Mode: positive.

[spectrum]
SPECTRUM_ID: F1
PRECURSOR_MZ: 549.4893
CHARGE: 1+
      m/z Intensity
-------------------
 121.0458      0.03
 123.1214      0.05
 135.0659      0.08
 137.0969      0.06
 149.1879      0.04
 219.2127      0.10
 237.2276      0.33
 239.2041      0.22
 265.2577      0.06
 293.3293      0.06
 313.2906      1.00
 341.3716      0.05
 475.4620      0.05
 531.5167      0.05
Best ion formula, uncertain: C35H65O4+. Much of the strong signal is not assigned to this ion. Retention time: 15.3 min.

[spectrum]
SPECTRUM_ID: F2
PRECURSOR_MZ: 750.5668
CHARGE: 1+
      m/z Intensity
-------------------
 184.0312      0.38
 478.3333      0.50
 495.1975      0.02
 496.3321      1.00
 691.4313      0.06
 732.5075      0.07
Best ion formula, uncertain: C40H81NO9P+. A better scan would help confirm this. Much of the strong signal is not assigned to this ion. Retention time: 15.3 min.

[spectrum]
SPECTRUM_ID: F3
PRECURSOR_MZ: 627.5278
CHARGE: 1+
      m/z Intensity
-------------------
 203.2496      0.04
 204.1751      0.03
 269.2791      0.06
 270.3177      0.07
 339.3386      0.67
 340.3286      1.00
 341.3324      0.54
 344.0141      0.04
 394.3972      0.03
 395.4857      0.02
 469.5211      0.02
Best ion formula, uncertain: C41H69O4+. The selected precursor is its M+2 isotope peak. Retention time: 15.4 min.

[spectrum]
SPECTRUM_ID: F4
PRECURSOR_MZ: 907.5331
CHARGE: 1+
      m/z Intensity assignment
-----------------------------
 282.9848      0.25
 625.5293      0.10
 647.5436      1.00 C44H71O3+
 648.2547      0.02
 665.6371      0.03
Tentatively the lipid PI 38:5 (C47H81O13P, [M+Na]+). Another ion of the same compound would help confirm this. Estimated probability 0.69. Retention time: 15.4 min.

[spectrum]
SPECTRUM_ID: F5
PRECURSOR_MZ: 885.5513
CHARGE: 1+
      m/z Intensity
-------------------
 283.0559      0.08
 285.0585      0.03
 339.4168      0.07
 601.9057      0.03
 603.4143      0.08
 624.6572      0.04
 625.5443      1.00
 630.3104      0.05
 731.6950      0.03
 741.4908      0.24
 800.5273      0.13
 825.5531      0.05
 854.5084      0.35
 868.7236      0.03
Best ion formula, uncertain: C47H82O13P+. A better scan would help confirm this. Retention time: 15.5 min.

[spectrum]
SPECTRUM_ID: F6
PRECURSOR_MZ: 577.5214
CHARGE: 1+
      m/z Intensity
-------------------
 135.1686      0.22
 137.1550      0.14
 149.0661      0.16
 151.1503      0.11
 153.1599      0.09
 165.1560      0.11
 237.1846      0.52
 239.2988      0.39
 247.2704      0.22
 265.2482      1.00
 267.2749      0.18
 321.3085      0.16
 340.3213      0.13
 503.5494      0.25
Best ion formula, uncertain: C37H69O4+. A better scan would help confirm this. Much of the strong signal is not assigned to this ion. Retention time: 15.5 min.

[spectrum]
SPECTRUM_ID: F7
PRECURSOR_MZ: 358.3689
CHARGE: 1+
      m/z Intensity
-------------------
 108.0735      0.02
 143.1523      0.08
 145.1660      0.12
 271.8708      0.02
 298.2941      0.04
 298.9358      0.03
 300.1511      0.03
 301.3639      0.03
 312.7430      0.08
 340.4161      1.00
Best ion formula, uncertain: C22H48NO2+. Retention time: 15.5 min.

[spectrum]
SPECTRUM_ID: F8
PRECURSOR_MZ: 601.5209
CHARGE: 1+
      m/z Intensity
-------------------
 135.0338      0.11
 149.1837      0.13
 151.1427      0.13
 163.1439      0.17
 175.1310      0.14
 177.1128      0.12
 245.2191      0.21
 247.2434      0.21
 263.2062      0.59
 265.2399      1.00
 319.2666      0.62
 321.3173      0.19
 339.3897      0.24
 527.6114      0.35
Best ion formula, uncertain: C39H69O4+. A better scan would help confirm this. Much of the strong signal is not assigned to this ion. Retention time: 15.5 min.

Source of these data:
Species: Homo sapiens
Instrument: LTQ Orbitrap Velos
Treatment: viral protein M plasmid
Material: cells
Time: 48 h
Strain: HEK293T
Data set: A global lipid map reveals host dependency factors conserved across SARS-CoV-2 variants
